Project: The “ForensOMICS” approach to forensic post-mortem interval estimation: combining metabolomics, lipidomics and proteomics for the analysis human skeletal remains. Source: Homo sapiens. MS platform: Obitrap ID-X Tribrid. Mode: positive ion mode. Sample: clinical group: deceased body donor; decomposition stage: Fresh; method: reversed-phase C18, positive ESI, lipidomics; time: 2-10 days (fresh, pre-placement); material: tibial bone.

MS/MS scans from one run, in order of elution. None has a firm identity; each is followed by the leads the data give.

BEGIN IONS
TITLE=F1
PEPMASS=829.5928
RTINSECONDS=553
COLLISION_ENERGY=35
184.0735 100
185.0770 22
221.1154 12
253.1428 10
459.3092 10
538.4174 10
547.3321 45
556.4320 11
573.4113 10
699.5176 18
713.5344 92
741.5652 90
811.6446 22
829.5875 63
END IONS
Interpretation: No confident formula. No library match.

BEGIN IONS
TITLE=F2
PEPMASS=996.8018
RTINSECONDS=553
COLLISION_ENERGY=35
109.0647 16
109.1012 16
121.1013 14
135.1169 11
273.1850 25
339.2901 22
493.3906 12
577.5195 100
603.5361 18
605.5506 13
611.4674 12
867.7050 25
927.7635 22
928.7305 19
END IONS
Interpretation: Fragments with one fitting formula: 135.1169 C10H15+, 121.1013 C9H13+, 109.1012 C8H13+, 109.0647 C7H9O+. No confident formula. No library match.

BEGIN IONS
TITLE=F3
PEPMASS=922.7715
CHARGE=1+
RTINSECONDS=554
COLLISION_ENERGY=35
95.0855 32 C7H11+
109.1012 32 C8H13+
275.2010 29 C18H27O2+
293.2116 37 C18H29O3+
313.2744 27 C19H37O3+
467.3742 44 C28H51O5+
493.3905 28 C30H53O5+
575.5042 45 C37H67O4+
577.5201 100 C37H69O4+
589.4847 18 C37H65O5+
591.4997 48 C37H67O5+
605.4785 36 C37H65O6+
615.4993 36
631.4944 59
END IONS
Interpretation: Tentative composition C55H104NO9+.

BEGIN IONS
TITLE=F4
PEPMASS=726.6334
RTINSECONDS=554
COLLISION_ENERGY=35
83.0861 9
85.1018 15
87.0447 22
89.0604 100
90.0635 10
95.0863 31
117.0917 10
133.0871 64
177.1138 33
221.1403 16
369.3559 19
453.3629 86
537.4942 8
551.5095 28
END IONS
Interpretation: Fragments with one fitting formula: 117.0917 C6H13O2+, 89.0604 C4H9O2+, 87.0447 C4H7O2+, 85.1018 C6H13+, 83.0861 C6H11+. No confident formula. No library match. The spectrum may be mixed.

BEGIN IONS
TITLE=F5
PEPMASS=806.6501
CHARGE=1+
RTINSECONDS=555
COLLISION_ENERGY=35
95.0854 16 C7H11+
277.2166 11 C18H29O2+
493.4260 19 C31H57O4+
505.3887 13 C29H54NaO5+
507.3690 13
515.4113 13
533.4197 17 C31H58NaO5+
535.4297 13
561.4499 14 C33H62NaO5+
575.5045 17 C37H67O4+
577.5195 16
771.6196 13
771.6459 13
806.6495 100 C46H89NNaO8+ precursor
END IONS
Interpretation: Probably HexCer 40:1;O2, C46H89NO8, as [M+Na]+. Another ion of the same compound would help confirm this. The spectrum may be mixed.

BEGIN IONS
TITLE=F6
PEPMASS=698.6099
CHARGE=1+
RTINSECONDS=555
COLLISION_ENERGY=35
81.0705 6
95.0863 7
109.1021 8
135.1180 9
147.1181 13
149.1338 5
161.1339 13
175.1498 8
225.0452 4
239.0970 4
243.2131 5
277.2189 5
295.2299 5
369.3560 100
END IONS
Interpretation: Tentative composition C45H80NO4+. This scan alone may not settle the call. Some main peaks are unassigned, so the spectrum may be mixed.

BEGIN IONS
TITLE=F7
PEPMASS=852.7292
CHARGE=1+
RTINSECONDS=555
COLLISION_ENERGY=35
95.0855 28 C7H11+
109.1012 26 C8H13+
133.1013 18
339.2904 20 C21H39O3+
341.3063 18 C21H41O3+
495.3695 31 C29H51O6+
521.3848 49
523.4732 68 C33H63O4+
553.4112 28 C32H57O7+
555.4266 25 C32H59O7+
563.4675 100 C35H63O5+
577.5204 39 C37H69O4+
591.4987 42 C37H67O5+
605.5515 46 C39H73O4+
END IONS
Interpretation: Tentative composition C51H98NO8+.

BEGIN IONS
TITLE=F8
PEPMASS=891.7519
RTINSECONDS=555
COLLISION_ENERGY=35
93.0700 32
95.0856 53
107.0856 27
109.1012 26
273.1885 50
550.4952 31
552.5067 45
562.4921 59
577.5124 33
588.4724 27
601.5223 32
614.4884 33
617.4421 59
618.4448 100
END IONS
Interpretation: Tentative composition C50H104N2O8P+. Another ion of the same compound would help confirm this. The spectrum may be mixed.
